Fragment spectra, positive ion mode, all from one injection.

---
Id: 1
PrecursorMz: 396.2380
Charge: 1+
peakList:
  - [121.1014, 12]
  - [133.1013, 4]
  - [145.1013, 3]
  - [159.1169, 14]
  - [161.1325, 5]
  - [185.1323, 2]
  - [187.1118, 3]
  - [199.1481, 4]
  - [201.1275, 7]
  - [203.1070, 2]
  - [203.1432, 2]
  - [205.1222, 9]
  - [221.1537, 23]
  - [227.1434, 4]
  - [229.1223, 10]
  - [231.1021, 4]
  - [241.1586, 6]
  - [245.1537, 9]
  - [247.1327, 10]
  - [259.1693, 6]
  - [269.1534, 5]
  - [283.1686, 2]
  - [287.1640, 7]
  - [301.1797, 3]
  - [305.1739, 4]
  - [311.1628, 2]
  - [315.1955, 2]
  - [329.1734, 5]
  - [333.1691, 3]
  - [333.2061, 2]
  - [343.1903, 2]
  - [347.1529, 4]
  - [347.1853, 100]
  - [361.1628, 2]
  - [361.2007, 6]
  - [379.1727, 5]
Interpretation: C21H34NO6+; most likely C21H30O6 as [M+NH4]+. No structure assigned. Eluted at 515 s.

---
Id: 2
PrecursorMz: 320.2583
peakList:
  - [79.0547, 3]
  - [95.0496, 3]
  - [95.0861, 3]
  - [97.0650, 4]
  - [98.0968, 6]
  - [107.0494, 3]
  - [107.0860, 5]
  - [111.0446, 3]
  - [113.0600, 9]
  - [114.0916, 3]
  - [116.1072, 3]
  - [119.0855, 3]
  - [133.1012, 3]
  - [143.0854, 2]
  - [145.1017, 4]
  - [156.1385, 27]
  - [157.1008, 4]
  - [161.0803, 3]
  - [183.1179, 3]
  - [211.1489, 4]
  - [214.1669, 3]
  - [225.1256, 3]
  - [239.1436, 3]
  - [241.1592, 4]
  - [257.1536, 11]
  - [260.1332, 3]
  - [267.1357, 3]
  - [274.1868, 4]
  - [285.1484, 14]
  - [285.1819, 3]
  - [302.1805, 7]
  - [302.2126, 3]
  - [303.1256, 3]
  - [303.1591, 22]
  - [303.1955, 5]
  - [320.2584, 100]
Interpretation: C20H34NO2+; most likely C20H33NO2 as [M+H]+. No structure assigned. Eluted at 516 s.

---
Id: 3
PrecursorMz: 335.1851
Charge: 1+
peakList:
  - [81.0705, 28, "C6H9+"]
  - [95.0860, 34, "C7H11+"]
  - [105.0702, 27, "C8H9+"]
  - [107.0861, 32, "C8H11+"]
  - [119.0858, 44, "C9H11+"]
  - [121.1014, 35, "C9H13+"]
  - [123.0809, 28, "C8H11O+"]
  - [133.1015, 33, "C10H13+"]
  - [143.0857, 24, "C11H11+ loss of C8H16O5"]
  - [145.1013, 35]
  - [157.1008, 29]
  - [159.0811, 25, "C11H11O+ loss of C8H16O4"]
  - [159.1170, 43, "C12H15+ loss of C7H12O5"]
  - [161.0965, 30, "C11H13O+ loss of C8H14O4"]
  - [171.1166, 34, "C13H15+ loss of C6H12O5"]
  - [173.0960, 29]
  - [173.1329, 33, "C13H17+ loss of C6H10O5"]
  - [175.1116, 25, "C12H15O+ loss of C7H12O4"]
  - [183.1172, 27, "C14H15+ loss of C5H12O5"]
  - [187.1121, 30, "C13H15O+ loss of C6H12O4"]
  - [201.1272, 32, "C14H17O+ loss of C5H10O4"]
  - [211.1485, 30, "C16H19+ loss of C3H8O5"]
  - [215.1081, 28, "C14H15O2+ loss of C5H12O3"]
  - [215.1424, 28]
  - [229.1227, 36, "C15H17O2+ loss of C4H10O3"]
  - [233.1169, 41]
  - [243.1385, 27, "C16H19O2+ loss of C3H8O3"]
  - [257.1535, 58]
  - [271.1696, 58, "C18H23O2+ loss of CH2O2 + H2O"]
  - [275.1643, 33, "C17H23O3+ loss of C2H4O2"]
  - [289.1796, 44]
  - [299.1647, 41, "C19H23O3+ loss of 2 H2O"]
  - [317.1749, 80]
  - [317.2115, 29]
  - [318.1777, 31]
  - [335.1858, 100, "C19H27O5+ precursor"]
Interpretation: The ion is C19H27O5+. Estimated probability 1.00. Eluted at 517 s.

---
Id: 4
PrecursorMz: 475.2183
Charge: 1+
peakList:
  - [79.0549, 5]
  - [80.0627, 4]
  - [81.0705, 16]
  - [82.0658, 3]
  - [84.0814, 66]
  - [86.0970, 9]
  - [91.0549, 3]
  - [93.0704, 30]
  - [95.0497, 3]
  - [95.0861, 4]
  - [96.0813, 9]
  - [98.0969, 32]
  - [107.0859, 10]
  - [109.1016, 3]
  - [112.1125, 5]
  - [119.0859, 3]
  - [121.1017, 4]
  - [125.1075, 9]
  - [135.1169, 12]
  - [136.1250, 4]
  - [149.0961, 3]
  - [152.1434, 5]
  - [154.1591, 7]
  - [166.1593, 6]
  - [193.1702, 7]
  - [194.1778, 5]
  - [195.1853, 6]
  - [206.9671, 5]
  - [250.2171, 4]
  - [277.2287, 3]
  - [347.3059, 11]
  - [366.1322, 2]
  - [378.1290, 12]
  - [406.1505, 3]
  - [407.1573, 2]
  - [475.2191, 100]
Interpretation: Low-mass fragments fit 166.1593 C11H20N+, 154.1591 C10H20N+, 135.1169 C10H15+, 125.1075 C7H13N2+, 121.1017 C9H13+, 112.1125 C7H14N+, 107.0859 C8H11+, 98.0969 C6H12N+, 96.0813 C6H10N+, 95.0861 C7H11+, 93.0704 C7H9+, 91.0549 C7H7+, 86.0970 C5H12N+, 84.0814 C5H10N+, 81.0705 C6H9+, 79.0549 C6H7+. Eluted at 518 s.

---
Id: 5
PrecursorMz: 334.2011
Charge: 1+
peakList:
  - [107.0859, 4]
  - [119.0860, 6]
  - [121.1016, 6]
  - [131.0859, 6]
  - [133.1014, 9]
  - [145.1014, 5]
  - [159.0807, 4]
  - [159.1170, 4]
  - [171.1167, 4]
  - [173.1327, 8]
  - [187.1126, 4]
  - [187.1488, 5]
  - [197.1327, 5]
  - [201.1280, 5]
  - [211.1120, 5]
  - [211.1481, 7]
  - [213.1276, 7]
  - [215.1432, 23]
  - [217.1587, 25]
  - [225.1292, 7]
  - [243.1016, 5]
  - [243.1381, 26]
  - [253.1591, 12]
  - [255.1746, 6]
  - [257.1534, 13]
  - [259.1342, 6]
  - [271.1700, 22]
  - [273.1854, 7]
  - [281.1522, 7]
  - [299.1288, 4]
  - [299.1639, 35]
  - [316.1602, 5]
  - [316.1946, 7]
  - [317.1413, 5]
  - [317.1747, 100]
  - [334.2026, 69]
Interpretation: C19H28NO4+; most likely C19H24O4 as [M+NH4]+. No structure assigned. Eluted at 518 s.

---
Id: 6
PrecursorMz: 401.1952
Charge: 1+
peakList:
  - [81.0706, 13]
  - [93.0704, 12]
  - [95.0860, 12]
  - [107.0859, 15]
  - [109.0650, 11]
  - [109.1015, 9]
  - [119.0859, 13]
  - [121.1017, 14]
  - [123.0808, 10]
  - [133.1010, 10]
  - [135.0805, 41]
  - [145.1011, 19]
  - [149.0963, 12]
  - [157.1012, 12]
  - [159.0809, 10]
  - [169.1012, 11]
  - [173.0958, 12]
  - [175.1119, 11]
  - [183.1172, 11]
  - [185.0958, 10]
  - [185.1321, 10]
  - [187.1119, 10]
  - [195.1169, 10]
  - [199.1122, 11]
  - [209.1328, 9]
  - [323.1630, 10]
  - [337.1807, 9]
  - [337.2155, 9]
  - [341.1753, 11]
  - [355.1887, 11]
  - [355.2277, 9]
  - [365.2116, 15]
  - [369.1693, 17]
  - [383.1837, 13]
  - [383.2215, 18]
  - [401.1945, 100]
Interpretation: Neutral losses: CH4O to 369.1693, C2H4O2 to 341.1753, CH2O2 + H2O to 337.1807. Low-mass fragments fit 149.0963 C10H13O+, 135.0805 C9H11O+, 123.0808 C8H11O+, 121.1017 C9H13+, 119.0859 C9H11+, 109.1015 C8H13+, 109.0650 C7H9O+, 107.0859 C8H11+, 95.0860 C7H11+, 93.0704 C7H9+, 81.0706 C6H9+. Eluted at 521 s.

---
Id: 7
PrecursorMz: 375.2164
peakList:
  - [93.0705, 27, "C7H9+"]
  - [95.0860, 30, "C7H11+"]
  - [107.0862, 47, "C8H11+"]
  - [109.0652, 35, "C7H9O+"]
  - [119.0855, 39, "C9H11+"]
  - [121.1014, 30, "C9H13+"]
  - [123.0807, 30, "C8H11O+"]
  - [133.1011, 31, "C10H13+"]
  - [135.0807, 33, "C9H11O+"]
  - [145.1012, 30]
  - [149.0961, 27, "C10H13O+"]
  - [157.1012, 36, "C12H13+"]
  - [159.0807, 25, "C11H11O+"]
  - [159.1172, 24, "C12H15+"]
  - [171.1167, 25, "C13H15+"]
  - [175.1121, 25, "C12H15O+"]
  - [195.1166, 27, "C15H15+ loss of C7H16O5"]
  - [197.1327, 29, "C15H17+ loss of C7H14O5"]
  - [199.1118, 34, "C14H15O+ loss of C8H16O4"]
  - [211.1481, 29, "C16H19+ loss of C6H12O5"]
  - [223.1484, 28, "C17H19+ loss of C5H12O5"]
  - [241.1227, 26, "C16H17O2+ loss of C6H14O3"]
  - [255.1381, 29, "C17H19O2+ loss of C5H12O3"]
  - [269.1542, 45, "C18H21O2+ loss of C4H10O3"]
  - [283.1691, 31]
  - [297.1480, 33]
  - [297.1849, 29]
  - [311.1646, 43, "C20H23O3+ loss of C2H8O2"]
  - [311.2008, 31, "C21H27O2+ loss of CH2O2 + H2O"]
  - [315.1589, 29]
  - [329.1760, 24, "C20H25O4+ loss of C2H6O"]
  - [339.1961, 28, "C22H27O3+ loss of 2 H2O"]
  - [343.1527, 31]
  - [357.1685, 54]
  - [357.2062, 100, "C22H29O4+ loss of H2O"]
  - [375.2172, 96, "C22H31O5+ precursor"]
Interpretation: C22H31O5+; most likely C22H30O5 as [M+H]+. No structure assigned. Estimated probability 0.71. Eluted at 523 s.

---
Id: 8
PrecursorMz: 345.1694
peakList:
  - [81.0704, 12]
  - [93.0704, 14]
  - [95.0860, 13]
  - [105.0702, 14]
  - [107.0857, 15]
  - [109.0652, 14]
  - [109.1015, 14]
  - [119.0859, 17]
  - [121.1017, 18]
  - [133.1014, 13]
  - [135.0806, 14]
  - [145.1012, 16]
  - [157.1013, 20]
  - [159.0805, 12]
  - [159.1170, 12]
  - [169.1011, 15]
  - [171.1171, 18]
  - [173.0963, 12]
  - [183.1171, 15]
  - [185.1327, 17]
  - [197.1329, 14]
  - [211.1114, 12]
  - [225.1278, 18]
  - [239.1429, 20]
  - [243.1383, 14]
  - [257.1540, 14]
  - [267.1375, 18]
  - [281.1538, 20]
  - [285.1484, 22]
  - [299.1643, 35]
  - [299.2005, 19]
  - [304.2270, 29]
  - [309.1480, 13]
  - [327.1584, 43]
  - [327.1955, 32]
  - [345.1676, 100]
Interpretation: Neutral losses: CH2O2 to 299.1643, C2H4O2 to 285.1484, CH2O2 + H2O to 281.1538, C6H10O5 to 183.1171. Low-mass fragments fit 171.1171 C13H15+, 159.1170 C12H15+, 157.1013 C12H13+, 135.0806 C9H11O+, 133.1014 C10H13+, 121.1017 C9H13+, 119.0859 C9H11+, 109.1015 C8H13+, 109.0652 C7H9O+, 107.0857 C8H11+, 105.0702 C8H9+, 95.0860 C7H11+, 93.0704 C7H9+, 81.0704 C6H9+. Eluted at 523 s.

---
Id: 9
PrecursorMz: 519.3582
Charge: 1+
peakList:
  - [214.1590, 21, "C15H20N+"]
  - [216.1753, 2]
  - [228.1758, 2]
  - [229.1826, 12, "C16H23N+•"]
  - [256.2058, 9]
  - [324.2687, 5, "C23H34N+ loss of C10H13NO3"]
  - [475.3685, 100, "C32H47N2O+ loss of CO2"]
  - [519.3584, 53, "C33H47N2O3+ precursor"]
Interpretation: C33H47N2O3+; most likely C33H46N2O3 as [M+H]+. No structure assigned. Estimated probability 0.73. Eluted at 524 s.

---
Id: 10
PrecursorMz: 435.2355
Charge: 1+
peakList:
  - [81.0705, 4, "C6H9+"]
  - [91.0548, 3, "C7H7+"]
  - [93.0703, 6, "C7H9+"]
  - [94.0658, 7]
  - [95.0496, 4, "C6H7O+"]
  - [95.0861, 5, "C7H11+"]
  - [105.0701, 5, "C8H9+"]
  - [107.0858, 5, "C8H11+"]
  - [109.0652, 6, "C7H9O+"]
  - [109.1016, 5, "C8H13+"]
  - [119.0858, 6, "C9H11+"]
  - [121.1015, 5, "C9H13+"]
  - [123.0806, 4, "C8H11O+"]
  - [123.1169, 3, "C9H15+"]
  - [133.1015, 6, "C10H13+"]
  - [135.0808, 3, "C9H11O+"]
  - [137.0961, 3, "C9H13O+"]
  - [145.1016, 3]
  - [147.1168, 5, "C11H15+"]
  - [149.0962, 3, "C10H13O+"]
  - [151.0753, 3, "C9H11O2+"]
  - [156.0421, 35, "C7H8O4+•"]
  - [157.1014, 6, "C12H13+"]
  - [161.0961, 3, "C11H13O+"]
  - [171.1173, 4, "C13H15+"]
  - [173.0963, 3]
  - [183.1170, 3, "C14H15+"]
  - [185.1328, 3, "C14H17+"]
  - [211.1124, 3, "C15H15O+"]
  - [215.1071, 3, "C14H15O2+"]
  - [235.0951, 8, "C11H16NaO4+"]
  - [237.1278, 3, "C17H17O+ loss of C5H19NaO6"]
  - [247.0979, 3]
  - [262.2534, 22]
  - [417.1895, 5]
  - [435.2389, 100, "C22H36NaO7+ precursor"]
Interpretation: Tentative composition C22H36NaO7+. This ion alone may not settle the call. Estimated probability 0.88. Eluted at 525 s.

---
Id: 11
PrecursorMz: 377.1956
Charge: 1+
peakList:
  - [95.0858, 31, "C7H11+"]
  - [107.0860, 29, "C8H11+"]
  - [109.0653, 26, "C7H9O+"]
  - [109.1016, 26, "C8H13+"]
  - [119.0861, 33, "C9H11+"]
  - [121.1017, 30, "C9H13+"]
  - [123.0811, 25, "C8H11O+"]
  - [133.1015, 25, "C10H13+"]
  - [145.1016, 24]
  - [147.1169, 23, "C11H15+"]
  - [157.1012, 24, "C12H13+"]
  - [159.1173, 34, "C12H15+"]
  - [169.1016, 24, "C13H13+"]
  - [171.1172, 23, "C13H15+"]
  - [173.0963, 21]
  - [173.1328, 22, "C13H17+"]
  - [183.1178, 24, "C14H15+ loss of C7H14O6"]
  - [197.1329, 25, "C15H17+ loss of C6H12O6"]
  - [211.1487, 29, "C16H19+ loss of C5H10O6"]
  - [215.1074, 24, "C14H15O2+ loss of C7H14O4"]
  - [239.1439, 27, "C17H19O+ loss of C4H10O5"]
  - [243.1380, 27, "C16H19O2+ loss of C5H10O4"]
  - [249.1459, 44]
  - [257.1541, 25, "C17H21O2+ loss of C4H8O4"]
  - [271.1699, 30, "C18H23O2+ loss of C3H6O4"]
  - [281.1539, 29, "C19H21O2+ loss of C2H8O4"]
  - [285.1488, 25, "C18H21O3+ loss of C3H8O3"]
  - [299.1642, 70]
  - [313.1798, 38]
  - [317.1752, 33, "C19H25O4+ loss of C2H4O2"]
  - [327.1596, 26, "C20H23O4+ loss of CH6O2"]
  - [331.1907, 30, "C20H27O4+ loss of CH2O2"]
  - [341.1753, 29, "C21H25O4+ loss of 2 H2O"]
  - [345.1698, 39, "C20H25O5+ loss of CH4O"]
  - [359.1856, 51, "C21H27O5+ loss of H2O"]
  - [377.1963, 100, "C21H29O6+ precursor"]
Interpretation: C21H29O6+; most likely C21H28O6 as [M+H]+. No structure assigned. Class: Prenol lipids. Estimated probability 0.83. Eluted at 525 s.
Candidates for C21H28O6 [M+H]+, with the chance of each: picrasin B, COC1=C(C)C2CC(=O)OC3CC4C(C)CC(O)C(=O)C4(C)C(C1=O)C32C: 0.13; COC1CC(C)C2CC3OC(=O)CC4C(C)=C(O)C(=O)C(C2(C)C1=O)C34C (in silico): 0.04; none of these: 0.83

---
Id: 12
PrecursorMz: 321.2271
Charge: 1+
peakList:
  - [93.0704, 8, "C7H9+"]
  - [95.0860, 11, "C7H11+"]
  - [107.0857, 10, "C8H11+"]
  - [109.0651, 9, "C7H9O+"]
  - [109.1016, 8, "C8H13+"]
  - [119.0856, 12, "C9H11+"]
  - [121.1014, 9, "C9H13+"]
  - [123.0808, 10, "C8H11O+ loss of C8H22O5"]
  - [131.0859, 10, "C10H11+ loss of C6H22O6"]
  - [133.1015, 12, "C10H13+ loss of C6H20O6"]
  - [145.1013, 13]
  - [147.1167, 8, "C11H15+ loss of C5H18O6"]
  - [157.1010, 10, "C12H13+ loss of C4H20O6"]
  - [159.0809, 8, "C11H11O+ loss of C5H22O5"]
  - [159.1171, 14, "C12H15+ loss of C4H18O6"]
  - [161.0959, 8, "C11H13O+ loss of C5H20O5"]
  - [171.1169, 9, "C13H15+ loss of C3H18O6"]
  - [171.1380, 100, "C10H19O2+ loss of C6H14O4"]
  - [173.0956, 12]
  - [173.1324, 13, "C13H17+ loss of C3H16O6"]
  - [175.1127, 10, "C12H15O+ loss of C4H18O5"]
  - [185.1332, 7]
  - [187.1123, 10]
  - [199.1486, 8]
  - [201.0914, 7]
  - [201.1280, 11]
  - [205.1219, 10]
  - [215.1067, 8]
  - [215.1436, 13]
  - [229.1226, 9]
  - [243.1378, 13]
  - [257.1539, 14]
  - [261.1487, 12]
  - [275.1647, 13]
  - [303.1595, 21]
  - [303.1962, 17]
Interpretation: Tentative composition C16H33O6+. Estimated probability 0.80. Eluted at 526 s.
Candidates for C16H32O6 [M+H]+, with the chance of each: 2-[2-[2-(2-hydroxyethoxy)ethoxy]ethoxy]ethyl octanoate, CCCCCCCC(=O)OCCOCCOCCOCCO: 0.29; CCCCC(CC)C(=O)OCCOCCOCCOCCO: 0.20; none of these: 0.51

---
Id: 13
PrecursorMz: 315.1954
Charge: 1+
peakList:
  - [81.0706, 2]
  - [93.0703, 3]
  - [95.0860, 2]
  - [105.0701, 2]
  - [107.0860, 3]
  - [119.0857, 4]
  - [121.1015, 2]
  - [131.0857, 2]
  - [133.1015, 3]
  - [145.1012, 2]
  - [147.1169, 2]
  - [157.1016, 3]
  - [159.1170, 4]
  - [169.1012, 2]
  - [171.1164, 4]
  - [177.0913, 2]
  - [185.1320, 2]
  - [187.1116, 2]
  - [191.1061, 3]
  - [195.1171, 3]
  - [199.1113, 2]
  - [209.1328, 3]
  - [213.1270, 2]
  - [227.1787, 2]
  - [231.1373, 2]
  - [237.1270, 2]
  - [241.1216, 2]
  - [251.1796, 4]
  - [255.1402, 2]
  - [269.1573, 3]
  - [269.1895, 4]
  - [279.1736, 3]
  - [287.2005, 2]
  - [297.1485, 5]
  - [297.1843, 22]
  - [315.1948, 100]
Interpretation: The ion is C20H27O3+. Eluted at 527 s.

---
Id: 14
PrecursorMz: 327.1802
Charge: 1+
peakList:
  - [107.0859, 2]
  - [127.0755, 3]
  - [153.0909, 2]
  - [179.1070, 4]
  - [197.1538, 5, "C12H21O2+ loss of C5H6O4"]
  - [207.1018, 100, "C12H15O3+ loss of C5H12O3"]
  - [235.0965, 34]
  - [253.1069, 27]
Interpretation: C17H27O6+; most likely C17H26O6 as [M+H]+. No structure assigned. Estimated probability 0.85. Eluted at 528 s.

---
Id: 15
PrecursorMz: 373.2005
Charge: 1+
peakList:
  - [81.0706, 8, "C6H9+"]
  - [93.0704, 9, "C7H9+"]
  - [95.0496, 8, "C6H7O+"]
  - [105.0704, 13, "C8H9+"]
  - [107.0860, 9, "C8H11+"]
  - [109.0653, 9, "C7H9O+"]
  - [109.1017, 9, "C8H13+"]
  - [119.0861, 17, "C9H11+"]
  - [121.1017, 9, "C9H13+"]
  - [123.0808, 9, "C8H11O+"]
  - [133.1013, 11, "C10H13+"]
  - [143.0861, 9, "C11H11+"]
  - [145.1016, 13]
  - [157.1015, 13, "C12H13+"]
  - [159.0807, 9, "C11H11O+"]
  - [159.1172, 15, "C12H15+"]
  - [161.0963, 10, "C11H13O+"]
  - [169.1011, 9, "C13H13+"]
  - [171.1170, 11, "C13H15+"]
  - [173.0964, 10]
  - [185.1332, 9, "C14H17+ loss of C8H12O5"]
  - [207.1174, 8, "C16H15+ loss of C6H14O5"]
  - [209.1327, 10, "C16H17+ loss of C6H12O5"]
  - [211.1484, 8, "C16H19+ loss of C6H10O5"]
  - [229.1232, 8, "C15H17O2+ loss of C7H12O3"]
  - [243.1384, 8, "C16H19O2+ loss of C6H10O3"]
  - [253.1601, 9, "C18H21O+ loss of C4H8O4"]
  - [267.1390, 8, "C18H19O2+ loss of C4H10O3"]
  - [267.1762, 11, "C19H23O+ loss of C3H6O4"]
  - [295.1691, 16]
  - [313.1801, 11, "C20H25O3+ loss of C2H4O2"]
  - [327.1958, 19, "C21H27O3+ loss of CH2O2"]
  - [337.1797, 10]
  - [355.1538, 9]
  - [355.1901, 22]
  - [373.2006, 100, "C22H29O5+ precursor"]
Interpretation: The ion is C22H29O5+. Estimated probability 0.99. Eluted at 528 s.

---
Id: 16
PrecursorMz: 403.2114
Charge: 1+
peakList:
  - [81.0707, 13, "C6H9+"]
  - [83.0499, 13, "C5H7O+"]
  - [93.0705, 14, "C7H9+"]
  - [95.0862, 13, "C7H11+"]
  - [105.0703, 14, "C8H9+"]
  - [107.0861, 14, "C8H11+"]
  - [109.0653, 14, "C7H9O+"]
  - [119.0859, 15, "C9H11+"]
  - [121.1018, 13, "C9H13+"]
  - [123.0811, 17, "C8H11O+"]
  - [129.0184, 22, "C5H5O4+"]
  - [133.1015, 18, "C10H13+"]
  - [135.0809, 18, "C9H11O+"]
  - [145.1017, 13]
  - [149.0965, 13, "C10H13O+"]
  - [157.1017, 17, "C12H13+"]
  - [161.0963, 17, "C11H13O+"]
  - [163.1124, 17, "C11H15O+"]
  - [171.1177, 16, "C13H15+"]
  - [173.0966, 19]
  - [183.1176, 15, "C14H15+"]
  - [185.1328, 14, "C14H17+"]
  - [187.1125, 13, "C13H15O+"]
  - [223.1490, 13, "C17H19+ loss of C6H12O6"]
  - [251.1437, 14, "C18H19O+ loss of C5H12O5"]
  - [297.1854, 17, "C20H25O2+ loss of C3H6O4"]
  - [311.1648, 15, "C20H23O3+ loss of C3H8O3"]
  - [313.1808, 14, "C20H25O3+ loss of C3H6O3"]
  - [321.1847, 29]
  - [325.1793, 18]
  - [339.1962, 23, "C22H27O3+ loss of CH2O2 + H2O"]
  - [357.2063, 15, "C22H29O4+ loss of CH2O2"]
  - [367.1906, 25, "C23H27O4+ loss of 2 H2O"]
  - [371.1868, 13, "C22H27O5+ loss of CH4O"]
  - [385.2007, 48]
  - [403.2118, 100, "C23H31O6+ precursor"]
Interpretation: C23H31O6+; most likely C23H30O6 as [M+H]+. No structure assigned. Estimated probability 0.83. Eluted at 529 s.
Candidates for C23H30O6 [M+H]+, with the chance of each: Cortisone acetate, CC(=O)OCC(=O)C1(O)CCC2C3CCC4=CC(=O)CCC4(C)C3C(=O)CC21C: 0.45; CC12CCC3C(CCC4(O)CC(=O)CCC34C=O)C1(O)CCC2C1=CC(=O)OC1: 0.07; CC12CCC(=O)C=C1CC(C(=O)O)C1C2C(O)CC2(C)C1CCC21CCC(=O)O1: 0.05; CC12CCC(=O)CC1=CCC1C2C(=O)CC2(C)C1CCC21OCOC12COCO2: 0.04; CC1(C)C(=O)C(O)CC2C1=CC(O)C1C2(C)C(=O)CC2(C)C(C=O)C(=O)CC12C (in silico): 0.03; none of these: 0.36

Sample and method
Source given for the study: environmental samples
Mass spectrometer: Q Exactive
Preparation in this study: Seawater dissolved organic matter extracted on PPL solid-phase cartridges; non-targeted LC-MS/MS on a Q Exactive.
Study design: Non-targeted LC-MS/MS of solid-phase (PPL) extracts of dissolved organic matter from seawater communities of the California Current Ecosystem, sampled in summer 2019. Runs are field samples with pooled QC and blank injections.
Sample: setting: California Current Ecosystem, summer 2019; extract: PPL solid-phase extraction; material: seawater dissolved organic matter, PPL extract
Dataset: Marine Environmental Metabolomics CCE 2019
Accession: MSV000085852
